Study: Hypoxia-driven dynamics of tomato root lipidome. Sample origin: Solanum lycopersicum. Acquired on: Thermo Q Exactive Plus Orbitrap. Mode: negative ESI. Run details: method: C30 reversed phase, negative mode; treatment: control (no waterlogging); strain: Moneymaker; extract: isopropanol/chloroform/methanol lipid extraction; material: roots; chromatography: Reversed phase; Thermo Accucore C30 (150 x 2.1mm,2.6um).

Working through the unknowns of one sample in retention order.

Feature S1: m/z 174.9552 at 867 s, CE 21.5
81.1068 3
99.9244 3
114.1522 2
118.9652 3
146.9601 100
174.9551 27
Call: Reads as inorganic or metal-containing ion.

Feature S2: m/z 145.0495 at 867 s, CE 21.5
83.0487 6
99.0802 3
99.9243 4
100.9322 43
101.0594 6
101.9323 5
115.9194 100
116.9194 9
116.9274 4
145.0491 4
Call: Reads as inorganic or metal-containing ion. The spectrum may be mixed.

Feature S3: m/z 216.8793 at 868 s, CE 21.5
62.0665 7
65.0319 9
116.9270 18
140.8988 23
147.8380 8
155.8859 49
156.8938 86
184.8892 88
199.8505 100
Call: Reads as inorganic or metal-containing ion. The spectrum may be mixed.

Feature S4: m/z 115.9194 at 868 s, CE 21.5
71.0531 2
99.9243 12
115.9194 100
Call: Reads as inorganic or metal-containing ion. This scan alone may not settle the call.

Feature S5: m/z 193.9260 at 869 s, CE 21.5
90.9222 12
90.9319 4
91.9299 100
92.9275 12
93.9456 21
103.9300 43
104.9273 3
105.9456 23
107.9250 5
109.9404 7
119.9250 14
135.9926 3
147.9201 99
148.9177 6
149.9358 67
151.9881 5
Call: Reads as inorganic or metal-containing ion.

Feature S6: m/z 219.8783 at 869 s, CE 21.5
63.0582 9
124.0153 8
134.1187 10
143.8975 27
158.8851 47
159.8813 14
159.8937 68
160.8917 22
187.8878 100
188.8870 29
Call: Reads as inorganic or metal-containing ion.

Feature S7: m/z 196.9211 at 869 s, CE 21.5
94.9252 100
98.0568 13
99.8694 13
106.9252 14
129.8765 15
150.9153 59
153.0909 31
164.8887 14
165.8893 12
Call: Reads as inorganic or metal-containing ion.

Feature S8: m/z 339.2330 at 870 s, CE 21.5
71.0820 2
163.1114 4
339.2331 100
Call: Composition C23H31O2-; not identified further. This scan alone may not settle the call.

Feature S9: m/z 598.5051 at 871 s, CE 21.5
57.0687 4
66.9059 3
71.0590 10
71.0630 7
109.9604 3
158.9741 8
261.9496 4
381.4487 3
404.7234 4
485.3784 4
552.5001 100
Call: Composition C35H68NO6-; not identified further. This scan alone may not settle the call.
Fragment ions: 552.5001 C34H66NO4-

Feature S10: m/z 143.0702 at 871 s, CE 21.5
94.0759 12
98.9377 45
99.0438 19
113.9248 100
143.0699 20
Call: Reads as inorganic or metal-containing ion. This scan alone may not settle the call. The spectrum may be mixed.

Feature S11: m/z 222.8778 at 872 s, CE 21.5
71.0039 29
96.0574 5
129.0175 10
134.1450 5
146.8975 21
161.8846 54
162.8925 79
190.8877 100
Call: Reads as inorganic or metal-containing ion.

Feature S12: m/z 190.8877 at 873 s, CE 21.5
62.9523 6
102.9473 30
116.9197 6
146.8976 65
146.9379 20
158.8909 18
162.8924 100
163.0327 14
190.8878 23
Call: Reads as inorganic or metal-containing ion. The spectrum may be mixed.

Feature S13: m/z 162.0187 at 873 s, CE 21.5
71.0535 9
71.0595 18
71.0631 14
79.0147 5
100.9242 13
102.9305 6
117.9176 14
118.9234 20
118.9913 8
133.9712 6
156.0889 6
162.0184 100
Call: Reads as inorganic or metal-containing ion.

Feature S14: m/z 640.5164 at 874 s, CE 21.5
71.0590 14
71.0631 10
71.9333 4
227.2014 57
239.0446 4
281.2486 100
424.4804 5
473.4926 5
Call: Ranked ion formulas (unconfirmed): C37H70NO7- (53% of fragment height). Assuming C37H70NO7-: peaks explained: 281.2486 C18H33O2-, 227.2014 C14H27O2-. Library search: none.

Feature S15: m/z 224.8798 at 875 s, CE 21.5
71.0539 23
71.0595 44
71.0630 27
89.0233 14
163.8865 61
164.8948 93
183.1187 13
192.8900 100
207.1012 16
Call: Reads as inorganic or metal-containing ion.

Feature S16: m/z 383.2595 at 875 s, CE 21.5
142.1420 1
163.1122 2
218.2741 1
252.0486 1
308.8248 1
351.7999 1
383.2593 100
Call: Tentative composition C25H35O3-.

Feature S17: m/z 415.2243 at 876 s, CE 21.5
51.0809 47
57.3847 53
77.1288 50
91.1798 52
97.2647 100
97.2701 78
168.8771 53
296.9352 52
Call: Tentative composition C23H31N2O5-. Another ion of the same compound would help confirm this. Much of the strong signal is not assigned to this ion.

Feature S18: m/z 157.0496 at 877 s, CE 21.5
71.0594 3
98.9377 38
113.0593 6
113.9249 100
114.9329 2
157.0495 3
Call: Reads as inorganic or metal-containing ion. The spectrum may be mixed.

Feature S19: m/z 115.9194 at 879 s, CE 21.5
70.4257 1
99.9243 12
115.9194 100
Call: Reads as inorganic or metal-containing ion. This scan alone may not settle the call.
